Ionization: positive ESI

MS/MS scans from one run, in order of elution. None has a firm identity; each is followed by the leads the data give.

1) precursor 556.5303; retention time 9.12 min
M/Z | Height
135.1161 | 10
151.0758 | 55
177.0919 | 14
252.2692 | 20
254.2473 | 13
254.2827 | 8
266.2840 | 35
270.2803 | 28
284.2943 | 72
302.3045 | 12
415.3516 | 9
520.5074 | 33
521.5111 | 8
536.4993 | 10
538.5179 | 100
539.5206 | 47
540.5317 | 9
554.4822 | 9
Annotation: C34H70NO4+; most likely C34H69NO4 as [M+H]+. No structure assigned. Class: Sphingolipids. Confidence 0.93.
Assigned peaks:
  538.5179: C34H68NO3+ loss of H2O
  520.5074: C34H66NO2+ loss of 2 H2O
  302.3045: C18H40NO2+
  284.2943: C18H38NO+
  270.2803: C17H36NO+
  266.2840: C18H36N+
  254.2827: C17H36N+
  254.2473: C16H32NO+
  252.2692: C17H34N+
  151.0758: C9H11O2+
  135.1161: C10H15+

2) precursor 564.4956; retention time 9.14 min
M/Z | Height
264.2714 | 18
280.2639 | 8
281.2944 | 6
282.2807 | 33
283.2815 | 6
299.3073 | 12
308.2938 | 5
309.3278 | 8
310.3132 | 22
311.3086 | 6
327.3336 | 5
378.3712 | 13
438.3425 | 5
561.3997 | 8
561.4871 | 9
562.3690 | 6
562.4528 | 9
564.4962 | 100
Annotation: Composition C33H67NNaO4+; not identified further. Another ion of the same compound would help confirm this.

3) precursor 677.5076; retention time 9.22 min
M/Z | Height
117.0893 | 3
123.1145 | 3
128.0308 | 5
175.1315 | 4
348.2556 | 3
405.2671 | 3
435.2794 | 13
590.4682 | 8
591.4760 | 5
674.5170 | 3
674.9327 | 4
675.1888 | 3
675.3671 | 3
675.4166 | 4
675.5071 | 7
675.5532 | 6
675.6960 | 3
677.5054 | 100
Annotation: C37H70N2NaO7+; most likely C37H70N2O7 as [M+Na]+. No structure assigned. Class: Carboxylic acids and derivatives. This scan alone may not settle the call. Confidence 0.93.
Assigned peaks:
  677.5054: C37H70N2NaO7+ (precursor)
  435.2794: C22H40N2NaO5+
  175.1315: C9H19O3+
  128.0308: C3H7NNaO3+
Chance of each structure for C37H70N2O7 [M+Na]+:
  CC(C)CCCCCCCCCCCC(=O)OC(CCCCCCCCCCCC(C)C)CC(=O)NCC(=O)NC(CO)C(=O)O, p=0.43
  NAGlySer 15:0/17:0, CCCCCCCCCCCCCCC(=O)OC(CCCCCCCC)CCCCCCCC(=O)NCC(=O)NC(CO)C(=O)O, p=0.06
  CCCC(C)CCCCCCCCCC(CC(=O)NCC(=O)NC(CO)C(=O)O)OC(=O)CCCCCCCCCCCC(C)C, p=0.04
  none of these, p=0.47

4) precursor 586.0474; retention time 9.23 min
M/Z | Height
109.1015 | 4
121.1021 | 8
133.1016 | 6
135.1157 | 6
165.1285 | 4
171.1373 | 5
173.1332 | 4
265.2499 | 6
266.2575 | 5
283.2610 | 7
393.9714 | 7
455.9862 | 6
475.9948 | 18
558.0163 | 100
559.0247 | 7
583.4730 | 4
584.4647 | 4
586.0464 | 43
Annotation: Mass differences fit C2H4 to 558.0163. Low-mass fragments fit 133.1016 C10H13+, 121.1021 C9H13+.

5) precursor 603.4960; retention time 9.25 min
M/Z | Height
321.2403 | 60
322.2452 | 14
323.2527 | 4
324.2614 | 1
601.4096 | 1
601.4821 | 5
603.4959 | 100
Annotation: C36H68NaO5+; most likely C36H68O5 as [M+Na]+. No structure assigned. Confidence 0.85.
Chance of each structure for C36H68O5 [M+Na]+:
  12-[(Z,12R)-12-hydroxyoctadec-9-enoyl]oxyoctadecanoic acid, CCCCCCC(O)CC=CCCCCCCCC(=O)OC(CCCCCC)CCCCCCCCCCC(=O)O, p=0.25
  [(Z,12R)-12-hydroxyoctadec-9-enoyl] 12-hydroxyoctadecanoate, CCCCCCC(O)CC=CCCCCCCCC(=O)OC(=O)CCCCCCCCCCC(O)CCCCCC, p=0.07
  none of these, p=0.68

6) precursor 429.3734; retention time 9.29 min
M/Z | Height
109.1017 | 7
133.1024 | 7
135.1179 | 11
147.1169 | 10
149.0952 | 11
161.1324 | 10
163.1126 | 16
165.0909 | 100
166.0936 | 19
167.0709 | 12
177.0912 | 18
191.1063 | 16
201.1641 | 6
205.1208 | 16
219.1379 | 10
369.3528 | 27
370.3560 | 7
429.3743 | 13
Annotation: Ion formula probably C29H49O2+. Class: Prenol lipids. Confidence 0.86.
Assigned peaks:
  429.3743: C29H49O2+ (precursor)
  369.3528: C27H45+ loss of C2H4O2
  219.1379: C14H19O2+
  205.1208: C13H17O2+
  201.1641: C15H21+
  191.1063: C12H15O2+
  177.0912: C11H13O2+
  165.0909: C10H13O2+
  163.1126: C11H15O+
  161.1324: C12H17+
  149.0952: C10H13O+
  147.1169: C11H15+
  135.1179: C10H15+
  133.1024: C10H13+
  109.1017: C8H13+
Chance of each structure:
  C=C(C)CCCC(C)CCCC(C)CCCC1(C)CCc2c(C)c(O)c(C)c(C)c2O1 as [M+H]+, p=0.21
  Cc1c(O)c(C)c2c(c1CO)OC(C)(CCCC(C)CCCC(C)CCCC(C)C)CC2 as [M+H-H2O]+, p=0.07
  Cc1c(C)c2c(c(C)c1O)CCC(C)(CCCC(C)CCCC(C)CCCC(C)(C)O)O2 as [M+H-H2O]+, p=0.04
  Tocopherylquinone, CC1=C(C)C(=O)C(CCC(C)(O)CCCC(C)CCCC(C)CCCC(C)C)=C(C)C1=O as [M+H-H2O]+, p=0.04
  none of these, p=0.64

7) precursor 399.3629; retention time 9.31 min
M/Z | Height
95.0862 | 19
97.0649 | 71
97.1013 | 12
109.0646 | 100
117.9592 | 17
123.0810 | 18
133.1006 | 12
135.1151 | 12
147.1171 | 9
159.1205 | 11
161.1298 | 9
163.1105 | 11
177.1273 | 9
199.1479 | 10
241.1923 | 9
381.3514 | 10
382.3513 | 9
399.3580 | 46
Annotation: [M+H]+ of C28H46O; best candidate, uncertain: campest-4-en-3-one, CC(C)C(C)CCC(C)C1CCC2C3CCC4=CC(=O)CCC4(C)C3CCC12C. Class: Steroids and steroid derivatives. Confidence 0.66.
Assigned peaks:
  399.3580: C28H47O+ (precursor)
  381.3514: C28H45+ loss of H2O
  199.1479: C15H19+
  177.1273: C12H17O+
  163.1105: C11H15O+
  147.1171: C11H15+
  133.1006: C10H13+
  123.0810: C8H11O+
  109.0646: C7H9O+
  97.1013: C7H13+
  97.0649: C6H9O+
  95.0862: C7H11+
Chance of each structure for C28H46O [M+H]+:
  campest-4-en-3-one, CC(C)C(C)CCC(C)C1CCC2C3CCC4=CC(=O)CCC4(C)C3CCC12C, p=0.66
  CCC(C)CCCC(C)C1CCC2C3CCC4=CC(=O)CCC4(C)C3CCC12C, p=0.03
  none of these, p=0.31

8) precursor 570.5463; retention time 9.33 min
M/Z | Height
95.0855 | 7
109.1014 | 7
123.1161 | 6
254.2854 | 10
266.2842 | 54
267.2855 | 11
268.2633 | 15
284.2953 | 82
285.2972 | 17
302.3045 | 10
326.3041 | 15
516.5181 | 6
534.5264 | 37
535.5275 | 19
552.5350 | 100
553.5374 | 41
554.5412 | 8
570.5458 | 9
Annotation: Tentatively the lipid Cer 35:0;O3 (C35H71NO4, [M+H]+). Confidence 0.51.
Assigned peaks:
  570.5458: C35H72NO4+ (precursor)
  552.5350: C35H70NO3+ loss of H2O
  534.5264: C35H68NO2+ loss of 2 H2O
  516.5181: C35H66NO+ loss of 3 H2O
  326.3041: C20H40NO2+
  302.3045: C18H40NO2+
  284.2953: C18H38NO+
  268.2633: C17H34NO+
  266.2842: C18H36N+
  254.2854: C17H36N+
  123.1161: C9H15+
  109.1014: C8H13+
  95.0855: C7H11+

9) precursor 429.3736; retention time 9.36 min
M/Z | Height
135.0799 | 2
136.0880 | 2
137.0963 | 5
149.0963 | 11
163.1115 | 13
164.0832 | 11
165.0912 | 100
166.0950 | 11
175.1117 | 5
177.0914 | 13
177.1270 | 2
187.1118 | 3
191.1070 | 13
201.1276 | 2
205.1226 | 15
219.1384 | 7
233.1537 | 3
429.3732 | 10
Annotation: C29H49O2+; most likely C29H48O2 as [M+H]+. No structure assigned. Class: Prenol lipids. Confidence 0.74.
Assigned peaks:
  429.3732: C29H49O2+ (precursor)
  219.1384: C14H19O2+
  205.1226: C13H17O2+
  191.1070: C12H15O2+
  177.0914: C11H13O2+
  175.1117: C12H15O+
  165.0912: C10H13O2+
  163.1115: C11H15O+
  149.0963: C10H13O+
  137.0963: C9H13O+
Chance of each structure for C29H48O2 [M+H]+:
  C=C(C)CCCC(C)CCCC(C)CCCC1(C)CCc2c(C)c(O)c(C)c(C)c2O1, p=0.30
  C=C(C)C(CCC(C)CCCC(C)C)CCC1(C)CCc2c(C)c(O)c(C)c(C)c2O1, p=0.03
  none of these, p=0.67

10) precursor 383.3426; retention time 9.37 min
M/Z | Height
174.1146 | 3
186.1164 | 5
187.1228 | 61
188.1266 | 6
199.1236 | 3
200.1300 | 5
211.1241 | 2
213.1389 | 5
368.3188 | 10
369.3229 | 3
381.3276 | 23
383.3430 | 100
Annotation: Ion formula probably C26H43N2+. Confidence 0.84.
Assigned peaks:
  383.3430: C26H43N2+ (precursor)
  213.1389: C14H17N2+
  199.1236: C13H15N2+
  187.1228: C12H15N2+

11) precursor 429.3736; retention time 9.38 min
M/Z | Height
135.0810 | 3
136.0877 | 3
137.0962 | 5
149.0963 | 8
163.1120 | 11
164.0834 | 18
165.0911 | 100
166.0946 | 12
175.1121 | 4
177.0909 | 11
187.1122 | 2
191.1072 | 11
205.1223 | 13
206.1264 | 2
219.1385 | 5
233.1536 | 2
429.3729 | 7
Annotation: C29H49O2+; most likely C29H48O2 as [M+H]+. No structure assigned. Class: Prenol lipids. Confidence 0.74.
Assigned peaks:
  429.3729: C29H49O2+ (precursor)
  219.1385: C14H19O2+
  205.1223: C13H17O2+
  191.1072: C12H15O2+
  177.0909: C11H13O2+
  165.0911: C10H13O2+
  163.1120: C11H15O+
  149.0963: C10H13O+
  137.0962: C9H13O+
Chance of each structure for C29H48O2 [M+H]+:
  C=C(C)CCCC(C)CCCC(C)CCCC1(C)CCc2c(C)c(O)c(C)c(C)c2O1, p=0.30
  C=C(C)C(CCC(C)CCCC(C)C)CCC1(C)CCc2c(C)c(O)c(C)c(C)c2O1, p=0.03
  none of these, p=0.67

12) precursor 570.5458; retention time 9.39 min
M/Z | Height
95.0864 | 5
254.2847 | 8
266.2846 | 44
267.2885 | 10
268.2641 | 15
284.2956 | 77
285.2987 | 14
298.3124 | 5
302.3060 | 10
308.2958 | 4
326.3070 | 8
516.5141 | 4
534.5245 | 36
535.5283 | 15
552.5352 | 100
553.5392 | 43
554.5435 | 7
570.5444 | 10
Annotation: Tentatively the lipid Cer 35:0;O3 (C35H71NO4, [M+H]+). Confidence 0.52.
Assigned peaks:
  570.5444: C35H72NO4+ (precursor)
  552.5352: C35H70NO3+ loss of H2O
  534.5245: C35H68NO2+ loss of 2 H2O
  516.5141: C35H66NO+ loss of 3 H2O
  326.3070: C20H40NO2+
  308.2958: C20H38NO+
  302.3060: C18H40NO2+
  298.3124: C19H40NO+
  284.2956: C18H38NO+
  268.2641: C17H34NO+
  266.2846: C18H36N+
  254.2847: C17H36N+
  95.0864: C7H11+

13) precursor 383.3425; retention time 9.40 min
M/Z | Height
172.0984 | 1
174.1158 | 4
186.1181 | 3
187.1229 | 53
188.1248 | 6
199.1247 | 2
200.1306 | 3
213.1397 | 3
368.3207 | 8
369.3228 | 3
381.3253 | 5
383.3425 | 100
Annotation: Ion formula probably C26H43N2+. This scan alone may not settle the call. Confidence 0.83.
Assigned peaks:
  383.3425: C26H43N2+ (precursor)
  213.1397: C14H17N2+
  187.1229: C12H15N2+

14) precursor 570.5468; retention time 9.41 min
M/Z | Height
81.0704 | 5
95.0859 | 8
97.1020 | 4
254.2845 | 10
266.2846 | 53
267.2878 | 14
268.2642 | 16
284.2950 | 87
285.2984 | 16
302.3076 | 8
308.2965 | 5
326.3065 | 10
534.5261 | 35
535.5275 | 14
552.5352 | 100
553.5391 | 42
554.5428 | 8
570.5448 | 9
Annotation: Tentatively the lipid Cer 35:0;O3 (C35H71NO4, [M+H]+). Confidence 0.52.
Assigned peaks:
  570.5448: C35H72NO4+ (precursor)
  552.5352: C35H70NO3+ loss of H2O
  534.5261: C35H68NO2+ loss of 2 H2O
  326.3065: C20H40NO2+
  308.2965: C20H38NO+
  302.3076: C18H40NO2+
  284.2950: C18H38NO+
  268.2642: C17H34NO+
  266.2846: C18H36N+
  254.2845: C17H36N+
  97.1020: C7H13+
  95.0859: C7H11+
  81.0704: C6H9+

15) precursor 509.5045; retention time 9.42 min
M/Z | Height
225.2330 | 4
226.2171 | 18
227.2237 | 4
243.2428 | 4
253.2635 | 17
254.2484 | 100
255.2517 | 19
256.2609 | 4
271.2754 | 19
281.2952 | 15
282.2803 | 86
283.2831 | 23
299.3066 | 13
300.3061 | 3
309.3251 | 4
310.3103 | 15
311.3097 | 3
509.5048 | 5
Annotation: Tentatively N-[2-(tetradecanoylamino)ethyl]hexadecanamide, CCCCCCCCCCCCCCCC(=O)NCCNC(=O)CCCCCCCCCCCCC or a related isomer (C32H64N2O2, [M+H]+). Class: Fatty Acyls. Confidence 0.50.
Assigned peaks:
  509.5048: C32H65N2O2+ (precursor)
  310.3103: C20H40NO+
  309.3251: C20H41N2+
  299.3066: C18H39N2O+
  282.2803: C18H36NO+
  281.2952: C18H37N2+
  271.2754: C16H35N2O+
  254.2484: C16H32NO+
  253.2635: C16H33N2+
  226.2171: C14H28NO+
  225.2330: C14H29N2+
Chance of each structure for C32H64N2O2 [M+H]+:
  N-[2-(tetradecanoylamino)ethyl]hexadecanamide, CCCCCCCCCCCCCCCC(=O)NCCNC(=O)CCCCCCCCCCCCC, p=0.50
  none of these, p=0.50

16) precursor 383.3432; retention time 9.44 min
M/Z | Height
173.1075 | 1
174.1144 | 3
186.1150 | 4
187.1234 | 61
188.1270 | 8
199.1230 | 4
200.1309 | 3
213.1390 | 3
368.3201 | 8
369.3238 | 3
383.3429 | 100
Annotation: Ion formula probably C26H43N2+. Confidence 0.82.
Assigned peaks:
  383.3429: C26H43N2+ (precursor)
  213.1390: C14H17N2+
  199.1230: C13H15N2+
  187.1234: C12H15N2+

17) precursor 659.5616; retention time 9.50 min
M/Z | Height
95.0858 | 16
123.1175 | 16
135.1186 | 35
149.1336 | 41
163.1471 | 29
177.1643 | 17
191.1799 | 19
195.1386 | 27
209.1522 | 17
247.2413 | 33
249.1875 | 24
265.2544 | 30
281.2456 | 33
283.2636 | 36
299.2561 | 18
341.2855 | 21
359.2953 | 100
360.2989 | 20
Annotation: C42H75O5+; most likely C42H74O5 as [M+H]+. No structure assigned. Class: Steroids and steroid derivatives. Confidence 0.85.
Assigned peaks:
  359.2953: C24H39O2+
  341.2855: C24H37O+
  299.2561: C18H35O3+
  283.2636: C18H35O2+
  281.2456: C18H33O2+
  265.2544: C18H33O+
  247.2413: C18H31+
  209.1522: C13H21O2+
  195.1386: C12H19O2+
  191.1799: C14H23+
  177.1643: C13H21+
  163.1471: C12H19+
  149.1336: C11H17+
  123.1175: C9H15+
  95.0858: C7H11+

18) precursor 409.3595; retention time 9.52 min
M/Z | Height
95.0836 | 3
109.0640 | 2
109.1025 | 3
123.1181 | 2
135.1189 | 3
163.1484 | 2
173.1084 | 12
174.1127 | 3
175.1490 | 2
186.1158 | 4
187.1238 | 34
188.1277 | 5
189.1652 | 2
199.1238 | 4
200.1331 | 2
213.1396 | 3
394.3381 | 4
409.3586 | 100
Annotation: Low-mass fragments fit 163.1484 C12H19+, 123.1181 C9H15+, 109.1025 C8H13+.

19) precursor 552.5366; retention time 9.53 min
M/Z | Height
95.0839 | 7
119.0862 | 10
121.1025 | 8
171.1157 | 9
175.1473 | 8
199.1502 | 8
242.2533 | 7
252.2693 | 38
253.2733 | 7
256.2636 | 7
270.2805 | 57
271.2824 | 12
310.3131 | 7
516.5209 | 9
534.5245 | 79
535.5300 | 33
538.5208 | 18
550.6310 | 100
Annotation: Composition C35H70NO3+; not identified further. Class: Sphingolipids. Confidence 1.00.
Assigned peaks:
  538.5208: C34H68NO3+ loss of CH2
  534.5245: C35H68NO2+ loss of H2O
  310.3131: C20H40NO+
  270.2805: C17H36NO+
  256.2636: C16H34NO+
  252.2693: C17H34N+
  175.1473: C13H19+
  171.1157: C13H15+
  121.1025: C9H13+
  119.0862: C9H11+

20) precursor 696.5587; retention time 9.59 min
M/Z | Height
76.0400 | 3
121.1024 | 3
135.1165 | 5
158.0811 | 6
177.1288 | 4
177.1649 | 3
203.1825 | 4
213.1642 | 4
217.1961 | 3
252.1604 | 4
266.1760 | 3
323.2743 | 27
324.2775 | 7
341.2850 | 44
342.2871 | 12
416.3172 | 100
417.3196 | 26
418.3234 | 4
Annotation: Tentatively CCCCCC=CCC=CCCCCCCCC(=O)OC1CCC2(C)C(CCC3C2CCC2(C)C(C(C)CCC(=O)NCC(=O)O)CCC32)C1 or a related isomer (C44H73NO5, [M+H]+). Class: Steroids and steroid derivatives. Confidence 0.69.
Assigned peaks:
  416.3172: C26H42NO3+
  341.2850: C24H37O+
  323.2743: C24H35+
  252.1604: C14H22NO3+
  213.1642: C16H21+
  158.0811: C7H12NO3+
  135.1165: C10H15+
Chance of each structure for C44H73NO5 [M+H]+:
  CCCCCC=CCC=CCCCCCCCC(=O)OC1CCC2(C)C(CCC3C2CCC2(C)C(C(C)CCC(=O)NCC(=O)O)CCC32)C1, p=0.69
  none of these, p=0.31

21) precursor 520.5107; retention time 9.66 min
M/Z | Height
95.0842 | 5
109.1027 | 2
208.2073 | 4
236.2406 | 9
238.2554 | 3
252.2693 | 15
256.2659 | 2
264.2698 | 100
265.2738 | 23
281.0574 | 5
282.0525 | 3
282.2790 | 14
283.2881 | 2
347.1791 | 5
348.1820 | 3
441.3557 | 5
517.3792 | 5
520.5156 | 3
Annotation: Ion formula probably C34H66NO2+. Another ion of the same compound would help confirm this. Confidence 0.85.
Assigned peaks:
  282.2790: C18H36NO+
  264.2698: C18H34N+
  252.2693: C17H34N+
  95.0842: C7H11+

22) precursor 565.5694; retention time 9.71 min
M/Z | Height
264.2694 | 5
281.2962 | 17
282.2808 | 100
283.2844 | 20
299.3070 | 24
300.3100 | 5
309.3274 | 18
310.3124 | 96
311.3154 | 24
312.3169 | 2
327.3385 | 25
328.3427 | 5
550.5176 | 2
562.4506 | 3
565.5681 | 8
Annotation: [M+H]+ of C36H72N2O2; probably N-[2-(hexadecanoylamino)ethyl]octadecanamide, CCCCCCCCCCCCCCCCCC(=O)NCCNC(=O)CCCCCCCCCCCCCCC or a near isomer. Class: Fatty Acyls. Confidence 0.73.
Assigned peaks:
  565.5681: C36H73N2O2+ (precursor)
  327.3385: C20H43N2O+
  310.3124: C20H40NO+
  309.3274: C20H41N2+
  299.3070: C18H39N2O+
  282.2808: C18H36NO+
  281.2962: C18H37N2+
  264.2694: C18H34N+
Chance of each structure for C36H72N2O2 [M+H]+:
  N-[2-(hexadecanoylamino)ethyl]octadecanamide, CCCCCCCCCCCCCCCCCC(=O)NCCNC(=O)CCCCCCCCCCCCCCC, p=0.73
  none of these, p=0.27

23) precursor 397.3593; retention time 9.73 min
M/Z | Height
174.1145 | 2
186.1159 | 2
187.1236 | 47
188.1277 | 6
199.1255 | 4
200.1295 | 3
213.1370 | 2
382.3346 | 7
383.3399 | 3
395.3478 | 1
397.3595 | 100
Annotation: Ranked ion formulas (unconfirmed): C27H45N2+ (69% of fragment height).

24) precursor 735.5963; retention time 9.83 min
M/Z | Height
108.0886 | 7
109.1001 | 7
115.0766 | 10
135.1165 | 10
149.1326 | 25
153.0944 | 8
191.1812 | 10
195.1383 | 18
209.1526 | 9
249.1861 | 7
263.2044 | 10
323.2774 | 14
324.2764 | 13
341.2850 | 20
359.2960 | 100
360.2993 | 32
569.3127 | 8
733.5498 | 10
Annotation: Tentatively CC(CCC(=O)OC1CCC2(C)C(CCC3C2CCC2(C)C(C(C)CCC(=O)O)CCC32)C1)C1CCC2C3CCC4CC(O)CCC4(C)C3CCC12C or a related isomer (C48H78O5, [M+H]+). Confidence 0.51.
Assigned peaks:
  359.2960: C24H39O2+
  341.2850: C24H37O+
  249.1861: C16H25O2+
  209.1526: C13H21O2+
  195.1383: C12H19O2+
  149.1326: C11H17+
  135.1165: C10H15+
  115.0766: C6H11O2+
  109.1001: C8H13+
Chance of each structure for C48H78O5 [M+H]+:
  CC(CCC(=O)OC1CCC2(C)C(CCC3C2CCC2(C)C(C(C)CCC(=O)O)CCC32)C1)C1CCC2C3CCC4CC(O)CCC4(C)C3CCC12C, p=0.18
  CC(CCC(=O)OC(=O)CCC(C)C1CCC2C3CCC4CC(O)CCC4(C)C3CCC12C)C1CCC2C3CCC4CC(O)CCC4(C)C3CCC12C, p=0.04
  none of these, p=0.78

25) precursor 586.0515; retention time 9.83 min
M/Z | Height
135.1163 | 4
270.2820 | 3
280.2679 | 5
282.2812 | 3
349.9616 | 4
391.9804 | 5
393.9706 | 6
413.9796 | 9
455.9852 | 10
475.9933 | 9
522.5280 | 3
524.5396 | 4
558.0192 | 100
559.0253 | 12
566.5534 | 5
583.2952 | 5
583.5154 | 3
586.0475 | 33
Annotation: Ranked ion formulas (unconfirmed): C18H20NO21+ (62% of fragment height). Mass differences fit C2H4 to 558.0192.

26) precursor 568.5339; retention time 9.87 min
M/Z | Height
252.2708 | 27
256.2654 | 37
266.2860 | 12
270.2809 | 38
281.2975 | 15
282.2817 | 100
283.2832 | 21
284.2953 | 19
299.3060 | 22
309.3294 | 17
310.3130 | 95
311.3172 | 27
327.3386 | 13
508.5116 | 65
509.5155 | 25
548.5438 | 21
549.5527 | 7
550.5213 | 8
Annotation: Ranked ion formulas (unconfirmed): C35H70NO4+ (69% of fragment height). If right, neutral C35H69NO4, [M+H]+. Assuming C35H70NO4+: peaks explained: 550.5213 C35H68NO3+, 508.5116 C33H66NO2+, 310.3130 C20H40NO+, 284.2953 C18H38NO+, 282.2817 C18H36NO+, 270.2809 C17H36NO+, 266.2860 C18H36N+, 256.2654 C16H34NO+, 252.2708 C17H34N+. Mass differences fit C2H4O2 to 508.5116.
